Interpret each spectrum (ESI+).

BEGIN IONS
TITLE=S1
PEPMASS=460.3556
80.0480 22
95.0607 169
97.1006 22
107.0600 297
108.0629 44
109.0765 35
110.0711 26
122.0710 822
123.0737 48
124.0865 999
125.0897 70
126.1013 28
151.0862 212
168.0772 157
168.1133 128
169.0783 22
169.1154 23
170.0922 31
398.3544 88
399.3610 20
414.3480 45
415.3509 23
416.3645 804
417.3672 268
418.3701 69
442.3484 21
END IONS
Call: Ion formula probably C27H46N3O3+. It comes off at 7.4 min.
Peak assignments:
416.3645: C26H46N3O+ loss of CO2
414.3480: C26H44N3O+ loss of CH2O2
168.1133: C8H14N3O+
168.0772: C7H10N3O2+
151.0862: C8H11N2O+
124.0865: C6H10N3+
122.0710: C6H8N3+
107.0600: C6H7N2+
95.0607: C5H7N2+

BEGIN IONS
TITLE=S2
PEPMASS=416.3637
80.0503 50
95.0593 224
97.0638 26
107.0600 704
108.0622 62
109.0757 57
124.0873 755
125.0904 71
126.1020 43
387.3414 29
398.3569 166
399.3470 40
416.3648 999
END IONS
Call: C26H46N3O+; most likely C26H45N3O as [M+H]+. No structure assigned. It comes off at 7.4 min.
Peak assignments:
416.3648: C26H46N3O+ (precursor)
126.1020: C6H12N3+
124.0873: C6H10N3+
109.0757: C6H9N2+
107.0600: C6H7N2+
80.0503: C5H6N+

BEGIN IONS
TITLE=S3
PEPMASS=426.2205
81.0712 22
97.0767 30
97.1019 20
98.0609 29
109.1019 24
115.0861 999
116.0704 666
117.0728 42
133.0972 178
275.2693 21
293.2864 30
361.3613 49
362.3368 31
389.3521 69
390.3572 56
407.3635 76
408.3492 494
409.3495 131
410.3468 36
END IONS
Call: Low-mass fragments fit 133.0972 C5H13N2O2+, 116.0704 C5H10NO2+, 115.0861 C5H11N2O+. It comes off at 7.0 min.

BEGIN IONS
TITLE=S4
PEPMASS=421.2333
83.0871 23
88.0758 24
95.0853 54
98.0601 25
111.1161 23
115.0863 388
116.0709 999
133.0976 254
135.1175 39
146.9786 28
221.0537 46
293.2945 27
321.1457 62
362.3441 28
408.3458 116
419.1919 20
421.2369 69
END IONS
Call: Ion formula C18H39NaO7P+; adduct and structure open. A better scan would help confirm this. Some main peaks are unassigned, so the spectrum may be mixed. It comes off at 7.4 min.

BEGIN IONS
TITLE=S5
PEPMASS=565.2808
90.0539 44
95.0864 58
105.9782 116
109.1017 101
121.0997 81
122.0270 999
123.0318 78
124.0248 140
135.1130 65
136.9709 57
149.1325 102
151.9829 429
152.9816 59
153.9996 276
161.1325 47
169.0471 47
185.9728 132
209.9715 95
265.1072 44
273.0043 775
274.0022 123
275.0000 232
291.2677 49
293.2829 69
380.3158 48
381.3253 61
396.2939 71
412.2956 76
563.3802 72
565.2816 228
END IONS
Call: Low-mass fragments fit 149.1325 C11H17+, 135.1130 C5H15N2O2+, 109.1017 C8H13+. It comes off at 7.7 min.

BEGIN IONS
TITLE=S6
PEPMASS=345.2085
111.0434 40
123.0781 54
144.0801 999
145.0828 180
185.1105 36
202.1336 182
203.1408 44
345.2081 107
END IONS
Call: Ion formula probably C22H25N4+. It comes off at 4.9 min.
Peak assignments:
345.2081: C22H25N4+ (precursor)
202.1336: C12H16N3+
144.0801: C10H10N+

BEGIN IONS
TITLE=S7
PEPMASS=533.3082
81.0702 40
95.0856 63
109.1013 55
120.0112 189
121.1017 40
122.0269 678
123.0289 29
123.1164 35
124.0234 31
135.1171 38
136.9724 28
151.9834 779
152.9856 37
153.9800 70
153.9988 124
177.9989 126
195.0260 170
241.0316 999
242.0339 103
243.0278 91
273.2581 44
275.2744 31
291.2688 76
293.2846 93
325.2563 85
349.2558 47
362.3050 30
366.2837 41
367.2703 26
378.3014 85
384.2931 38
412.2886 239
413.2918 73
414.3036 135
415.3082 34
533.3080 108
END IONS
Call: Low-mass fragments fit 109.1013 C8H13+, 95.0856 C7H11+. Candidate ion formulas, none certain: C26H49N2O5S2+ 0.27. It comes off at 7.6 min.

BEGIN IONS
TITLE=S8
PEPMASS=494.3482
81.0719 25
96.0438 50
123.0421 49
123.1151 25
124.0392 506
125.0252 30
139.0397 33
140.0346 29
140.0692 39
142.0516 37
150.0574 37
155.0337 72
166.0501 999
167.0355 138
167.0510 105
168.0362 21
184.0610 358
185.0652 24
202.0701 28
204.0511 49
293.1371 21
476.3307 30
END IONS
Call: Ion formula probably C28H48NO6+. It comes off at 8.1 min.
Peak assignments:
204.0511: C7H10NO6+
184.0610: C8H10NO4+
166.0501: C8H8NO3+
155.0337: C7H7O4+
124.0392: C6H6NO2+
96.0438: C5H6NO+

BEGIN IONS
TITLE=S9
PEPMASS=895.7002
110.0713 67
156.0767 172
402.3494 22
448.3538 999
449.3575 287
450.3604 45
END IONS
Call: [2M+H]+ of C26H45N3O3; a weak lead is His-C20:1, CCCCCCCCC=CCCCCCCCCCC(=O)NC(Cc1ncc[nH]1)C(=O)O or something close to it. Another ion of the same compound would help confirm this. It comes off at 7.1 min.
Peak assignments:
448.3538: C26H46N3O3+
156.0767: C6H10N3O2+
110.0713: C5H8N3+

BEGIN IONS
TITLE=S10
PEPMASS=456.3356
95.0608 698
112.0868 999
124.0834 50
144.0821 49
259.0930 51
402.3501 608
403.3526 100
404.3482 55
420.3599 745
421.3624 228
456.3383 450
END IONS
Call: Low-mass fragments fit 112.0868 C5H10N3+, 95.0608 C5H7N2+. It comes off at 6.5 min.

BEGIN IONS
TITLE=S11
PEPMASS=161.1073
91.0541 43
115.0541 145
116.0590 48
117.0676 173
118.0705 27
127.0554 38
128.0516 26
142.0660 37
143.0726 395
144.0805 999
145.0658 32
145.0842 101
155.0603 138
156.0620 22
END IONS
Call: [M+H]+ of C10H12N2, probably Tryptamine, NCCc1c[nH]c2ccccc12. It comes off at 2.3 min.
Candidates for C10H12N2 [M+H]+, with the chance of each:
Tryptamine, NCCc1c[nH]c2ccccc12 (0.83)
none of these (0.17)
Peak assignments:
144.0805: C10H10N+ loss of NH3
143.0726: C10H9N+•
115.0541: C9H7+ loss of CH6N2
91.0541: C7H7+ loss of C3H6N2

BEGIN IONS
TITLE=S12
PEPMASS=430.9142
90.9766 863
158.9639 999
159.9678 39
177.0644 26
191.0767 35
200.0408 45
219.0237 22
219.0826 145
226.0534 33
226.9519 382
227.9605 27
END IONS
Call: Likely salt cluster ion: C6H6O12Na7+. It comes off at 0.4 min.

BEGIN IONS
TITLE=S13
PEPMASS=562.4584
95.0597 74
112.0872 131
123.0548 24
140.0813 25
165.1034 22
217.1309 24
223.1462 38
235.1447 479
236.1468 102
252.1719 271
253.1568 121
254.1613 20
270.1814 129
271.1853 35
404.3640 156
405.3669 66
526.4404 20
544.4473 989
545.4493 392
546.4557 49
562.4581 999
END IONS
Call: Ion formula probably C33H60N3O4+. It comes off at 7.1 min.
Peak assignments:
562.4581: C33H60N3O4+ (precursor)
544.4473: C33H58N3O3+ loss of H2O
404.3640: C25H46N3O+
270.1814: C13H24N3O3+
253.1568: C16H19N3+•
252.1719: C15H24O3+•
235.1447: C13H19N2O2+
112.0872: C5H10N3+
95.0597: C5H7N2+

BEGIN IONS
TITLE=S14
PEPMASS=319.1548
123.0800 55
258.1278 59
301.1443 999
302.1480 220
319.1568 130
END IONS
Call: C18H23O5+; most likely C18H22O5 as [M+H]+. No structure assigned. It comes off at 6.6 min.
Peak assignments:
319.1568: C18H23O5+ (precursor)
301.1443: C18H21O4+ loss of H2O
123.0800: C8H11O+

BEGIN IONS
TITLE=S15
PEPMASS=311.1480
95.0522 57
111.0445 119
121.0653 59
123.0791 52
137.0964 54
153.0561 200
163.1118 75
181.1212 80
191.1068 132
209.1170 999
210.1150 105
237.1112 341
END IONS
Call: Low-mass fragments fit 163.1118 C11H15O+, 137.0964 C9H13O+, 121.0653 C8H9O+, 111.0445 C6H7O2+. It comes off at 6.1 min.

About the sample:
Instrument: maXis
Run type: standard
Method: LC-MS/MS positive mode, maXis Q-ToF
Material: synthetic N-acyl amide mixture from C20:1 fatty acid
Title: Synthetic mixtures of acyl amides
MassIVE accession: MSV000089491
